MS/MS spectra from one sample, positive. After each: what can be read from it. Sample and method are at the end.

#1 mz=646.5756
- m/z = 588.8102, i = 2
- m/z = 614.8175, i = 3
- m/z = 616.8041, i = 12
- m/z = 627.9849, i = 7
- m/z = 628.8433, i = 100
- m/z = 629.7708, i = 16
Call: Likely inorganic or metal-containing ion. RT 63.7 min.

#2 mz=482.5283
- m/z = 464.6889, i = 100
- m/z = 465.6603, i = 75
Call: Likely inorganic or metal-containing ion. RT 63.3 min.

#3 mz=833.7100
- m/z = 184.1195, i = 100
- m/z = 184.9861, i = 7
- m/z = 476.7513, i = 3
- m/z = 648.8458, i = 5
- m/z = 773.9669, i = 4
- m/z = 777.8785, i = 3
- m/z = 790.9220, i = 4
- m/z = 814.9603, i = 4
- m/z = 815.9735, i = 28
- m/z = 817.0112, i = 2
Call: Best ion formula, uncertain: C47H98N2O7P+. This scan alone may not settle the call. RT 63.6 min.

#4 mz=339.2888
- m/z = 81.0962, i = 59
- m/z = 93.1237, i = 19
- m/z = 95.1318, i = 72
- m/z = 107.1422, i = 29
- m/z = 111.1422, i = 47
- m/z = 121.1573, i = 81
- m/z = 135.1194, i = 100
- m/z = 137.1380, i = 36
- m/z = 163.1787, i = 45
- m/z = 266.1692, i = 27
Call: Composition C21H39O3+; not identified further. This scan alone may not settle the call. Some main peaks are unassigned, so the spectrum may be mixed. RT 63.8 min.

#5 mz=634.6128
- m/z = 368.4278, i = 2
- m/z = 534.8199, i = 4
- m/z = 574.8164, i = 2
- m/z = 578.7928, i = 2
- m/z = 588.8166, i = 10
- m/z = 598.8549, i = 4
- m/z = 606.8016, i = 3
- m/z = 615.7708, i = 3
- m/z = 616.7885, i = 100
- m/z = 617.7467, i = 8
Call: Composition C41H80NO3+; not identified further. This scan alone may not settle the call. RT 63.3 min.

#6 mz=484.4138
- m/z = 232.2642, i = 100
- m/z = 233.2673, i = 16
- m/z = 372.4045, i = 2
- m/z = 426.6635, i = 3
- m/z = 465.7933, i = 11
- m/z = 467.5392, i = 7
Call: Best ion formula, uncertain: C32H54NO2+. This scan alone may not settle the call. RT 63.9 min.

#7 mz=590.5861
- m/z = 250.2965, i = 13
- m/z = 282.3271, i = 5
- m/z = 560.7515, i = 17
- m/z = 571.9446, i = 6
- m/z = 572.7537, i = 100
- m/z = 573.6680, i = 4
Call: Composition C39H76NO2+; not identified further. This scan alone may not settle the call. Some main peaks are unassigned, so the spectrum may be mixed. RT 63.4 min.

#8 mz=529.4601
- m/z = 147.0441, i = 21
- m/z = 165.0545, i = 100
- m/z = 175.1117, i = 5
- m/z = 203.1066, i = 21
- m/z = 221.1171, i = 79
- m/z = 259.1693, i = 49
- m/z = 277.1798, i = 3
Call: [M+H]+ of C35H60O3; a weak lead is CCCCCCCCCCCCCCCCCCOC(=O)C=Cc1cc(C(C)(C)C)c(O)c(C(C)(C)C)c1 or something close to it. Class: Fatty Acyls. RT 63.7 min.
Possible structures for C35H60O3 [M+H]+ (probability): CCCCCCCCCCCCCCCCCCOC(=O)C=Cc1cc(C(C)(C)C)c(O)c(C(C)(C)C)c1, p=70% | not listed, p=30%
Peak assignments: 147.0441 C9H7O2+ | 165.0545 C9H9O3+ | 175.1117 C12H15O+ | 203.1066 C13H15O2+ | 221.1171 C13H17O3+ | 259.1693 C17H23O2+

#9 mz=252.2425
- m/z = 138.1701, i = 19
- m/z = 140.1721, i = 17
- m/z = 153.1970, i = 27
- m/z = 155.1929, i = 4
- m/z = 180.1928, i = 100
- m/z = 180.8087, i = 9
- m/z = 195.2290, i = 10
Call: Composition C15H30N3+; not identified further. This scan alone may not settle the call. Some main peaks are unassigned, so the spectrum may be mixed. RT 63.6 min.

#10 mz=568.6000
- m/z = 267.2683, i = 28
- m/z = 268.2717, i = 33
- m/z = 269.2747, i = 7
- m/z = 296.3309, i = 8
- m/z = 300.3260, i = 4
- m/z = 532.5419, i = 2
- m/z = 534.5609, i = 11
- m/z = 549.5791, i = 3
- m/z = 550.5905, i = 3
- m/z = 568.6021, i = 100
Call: Likely inorganic or metal-containing ion. This scan alone may not settle the call. RT 63.2 min.

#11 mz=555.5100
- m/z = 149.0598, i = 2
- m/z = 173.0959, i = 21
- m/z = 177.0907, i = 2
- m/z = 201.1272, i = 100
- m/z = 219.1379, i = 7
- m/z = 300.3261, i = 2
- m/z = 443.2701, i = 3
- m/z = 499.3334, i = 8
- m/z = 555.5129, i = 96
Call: Candidate ion formulas, none certain: C38H67O2+ (76% of fragment height); C33H67N2O4+ (84% of fragment height). RT 63.3 min.

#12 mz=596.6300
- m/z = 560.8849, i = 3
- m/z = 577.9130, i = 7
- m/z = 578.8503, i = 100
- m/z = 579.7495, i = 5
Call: Likely inorganic or metal-containing ion. This scan alone may not settle the call. RT 63.2 min.

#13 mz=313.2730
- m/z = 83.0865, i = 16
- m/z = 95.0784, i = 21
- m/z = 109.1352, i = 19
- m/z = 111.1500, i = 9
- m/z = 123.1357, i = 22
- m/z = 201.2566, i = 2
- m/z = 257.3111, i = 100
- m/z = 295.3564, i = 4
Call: Composition C19H37O3+; not identified further. This scan alone may not settle the call. RT 63.9 min.

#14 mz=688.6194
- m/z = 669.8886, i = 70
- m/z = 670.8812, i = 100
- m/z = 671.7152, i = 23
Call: Best ion formula, uncertain: C42H83NNaO4+. Another ion of the same compound would help confirm this. RT 63.2 min.

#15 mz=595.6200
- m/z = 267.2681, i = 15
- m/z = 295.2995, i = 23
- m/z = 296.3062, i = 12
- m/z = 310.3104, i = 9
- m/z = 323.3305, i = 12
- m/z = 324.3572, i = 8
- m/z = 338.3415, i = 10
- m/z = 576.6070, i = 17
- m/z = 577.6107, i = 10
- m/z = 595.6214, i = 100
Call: Neutral losses: H2O to 577.6107. RT 63.5 min.

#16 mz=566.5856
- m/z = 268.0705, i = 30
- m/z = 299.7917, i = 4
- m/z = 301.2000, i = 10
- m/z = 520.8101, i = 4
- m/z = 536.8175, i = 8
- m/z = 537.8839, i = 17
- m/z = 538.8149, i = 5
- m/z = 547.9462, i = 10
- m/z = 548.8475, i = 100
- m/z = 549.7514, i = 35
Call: Composition C37H76NO2+; not identified further. This scan alone may not settle the call. RT 63.9 min.

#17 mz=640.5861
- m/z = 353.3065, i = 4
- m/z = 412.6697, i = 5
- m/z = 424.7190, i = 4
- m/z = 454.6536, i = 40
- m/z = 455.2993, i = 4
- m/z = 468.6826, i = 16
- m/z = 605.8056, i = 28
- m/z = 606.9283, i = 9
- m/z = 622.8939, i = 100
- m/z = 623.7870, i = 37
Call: Best ion formula, uncertain: C39H78NO5+. Some main peaks are unassigned, so the spectrum may be mixed. RT 64.1 min.

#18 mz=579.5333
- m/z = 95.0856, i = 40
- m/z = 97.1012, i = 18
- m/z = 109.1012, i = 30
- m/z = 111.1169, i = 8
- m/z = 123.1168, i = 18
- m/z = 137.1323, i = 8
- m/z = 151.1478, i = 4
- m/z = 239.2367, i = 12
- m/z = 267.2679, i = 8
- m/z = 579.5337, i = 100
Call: Best ion formula, uncertain: C37H71O4+. RT 63.8 min.
Peak assignments: 95.0856 C7H11+ | 97.1012 C7H13+ | 109.1012 C8H13+ | 111.1169 C8H15+ | 123.1168 C9H15+ | 137.1323 C10H17+ | 151.1478 C11H19+ | 239.2367 C16H31O+ | 267.2679 C18H35O+ | 579.5337 precursor

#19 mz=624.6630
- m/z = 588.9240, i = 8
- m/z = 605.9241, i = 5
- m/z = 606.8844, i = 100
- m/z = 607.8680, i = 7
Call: Likely inorganic or metal-containing ion. This scan alone may not settle the call. RT 63.1 min.

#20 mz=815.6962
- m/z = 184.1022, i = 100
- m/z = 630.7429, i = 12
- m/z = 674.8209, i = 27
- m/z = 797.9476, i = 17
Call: Tentatively the lipid SM 42:1;O2 (C47H95N2O6P, [M+H]+). This scan alone may not settle the call. RT 63.3 min.

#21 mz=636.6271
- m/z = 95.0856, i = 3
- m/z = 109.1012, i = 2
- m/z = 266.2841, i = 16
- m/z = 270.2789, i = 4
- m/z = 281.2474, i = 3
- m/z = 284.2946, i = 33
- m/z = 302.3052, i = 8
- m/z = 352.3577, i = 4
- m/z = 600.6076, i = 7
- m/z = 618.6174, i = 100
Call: Tentatively the lipid Cer 41:1;O2 (C41H81NO3, [M+H]+). RT 64.0 min.
Peak assignments: 266.2841 C18H36N+ | 284.2946 C18H38NO+ | 302.3052 C18H40NO2+ | 600.6076 C41H78NO+ loss of 2 H2O | 618.6174 C41H80NO2+ loss of H2O

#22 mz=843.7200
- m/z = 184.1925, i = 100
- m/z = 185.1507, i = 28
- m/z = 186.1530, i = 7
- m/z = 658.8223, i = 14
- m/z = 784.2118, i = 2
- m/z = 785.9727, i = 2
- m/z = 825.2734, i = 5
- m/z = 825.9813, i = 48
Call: Best ion formula, uncertain: C49H98N2O6P+. The selected precursor is its M+2 isotope peak. RT 64.1 min.

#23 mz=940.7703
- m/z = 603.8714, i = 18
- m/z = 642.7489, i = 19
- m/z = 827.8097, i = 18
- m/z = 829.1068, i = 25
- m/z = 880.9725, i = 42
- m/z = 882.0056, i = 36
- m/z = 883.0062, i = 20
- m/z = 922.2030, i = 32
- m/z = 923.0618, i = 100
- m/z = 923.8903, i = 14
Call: Best ion formula, uncertain: C55H107NO8P+. This scan alone may not settle the call. Some main peaks are unassigned, so the spectrum may be mixed. RT 63.9 min.

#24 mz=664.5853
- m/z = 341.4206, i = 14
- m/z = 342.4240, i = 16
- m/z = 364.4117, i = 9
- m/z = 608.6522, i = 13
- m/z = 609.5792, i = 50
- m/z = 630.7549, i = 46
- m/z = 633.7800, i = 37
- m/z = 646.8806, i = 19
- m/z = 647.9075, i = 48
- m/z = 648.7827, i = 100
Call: Best ion formula, uncertain: C41H78NO5+. RT 63.5 min.

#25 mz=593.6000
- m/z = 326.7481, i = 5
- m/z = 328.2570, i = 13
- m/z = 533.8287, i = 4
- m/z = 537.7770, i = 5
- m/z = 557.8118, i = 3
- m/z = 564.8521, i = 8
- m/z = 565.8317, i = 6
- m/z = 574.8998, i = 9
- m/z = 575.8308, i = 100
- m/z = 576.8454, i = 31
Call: Composition C38H77N2O2+; not identified further. This scan alone may not settle the call. RT 63.4 min.

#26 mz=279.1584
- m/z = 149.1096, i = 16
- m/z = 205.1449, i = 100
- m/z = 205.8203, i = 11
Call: Composition C16H23O4+; not identified further. This scan alone may not settle the call. RT 63.7 min.

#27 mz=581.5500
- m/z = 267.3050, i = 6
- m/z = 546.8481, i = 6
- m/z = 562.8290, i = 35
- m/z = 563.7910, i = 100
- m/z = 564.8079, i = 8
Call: Best ion formula, uncertain: C37H73O4+. This scan alone may not settle the call. RT 64.1 min.

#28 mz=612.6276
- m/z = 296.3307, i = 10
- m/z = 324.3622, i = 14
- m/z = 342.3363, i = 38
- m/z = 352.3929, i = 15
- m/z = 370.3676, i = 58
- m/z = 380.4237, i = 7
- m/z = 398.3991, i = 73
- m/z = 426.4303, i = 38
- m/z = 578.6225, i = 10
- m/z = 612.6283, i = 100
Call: Best ion formula, uncertain: C39H82NO3+. RT 63.3 min.
Peak assignments: 296.3307 C20H42N+ | 324.3622 C22H46N+ | 342.3363 C21H44NO2+ | 352.3929 C24H50N+ | 370.3676 C23H48NO2+ | 380.4237 C26H54N+ | 398.3991 C25H52NO2+ | 426.4303 C27H56NO2+ | 612.6283 precursor

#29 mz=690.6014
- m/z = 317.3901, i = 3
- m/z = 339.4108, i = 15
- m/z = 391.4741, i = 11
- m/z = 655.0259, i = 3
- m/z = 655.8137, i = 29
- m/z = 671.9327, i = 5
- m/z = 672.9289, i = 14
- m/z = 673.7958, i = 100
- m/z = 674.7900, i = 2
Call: Composition C43H80NO5+; not identified further. This scan alone may not settle the call. Some main peaks are unassigned, so the spectrum may be mixed. RT 63.5 min.

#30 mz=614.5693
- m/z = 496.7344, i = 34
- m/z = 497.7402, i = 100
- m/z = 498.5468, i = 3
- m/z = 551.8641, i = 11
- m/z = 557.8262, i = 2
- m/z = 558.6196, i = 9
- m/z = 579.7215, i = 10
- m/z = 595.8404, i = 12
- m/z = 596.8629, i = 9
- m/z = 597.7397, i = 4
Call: Likely inorganic or metal-containing ion. RT 63.8 min.

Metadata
Organism: Homo sapiens
Acquired on: LTQ Orbitrap Velos
Preparation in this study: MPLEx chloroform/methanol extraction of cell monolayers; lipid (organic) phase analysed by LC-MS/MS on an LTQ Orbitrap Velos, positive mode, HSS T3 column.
Run details: treatment: icMERS-CoV infection; time: 24 h; material: primary human airway epithelial cells; method: lipidomics LC-MS/MS positive mode, HSS T3 column, LTQ Orbitrap Velos
Project: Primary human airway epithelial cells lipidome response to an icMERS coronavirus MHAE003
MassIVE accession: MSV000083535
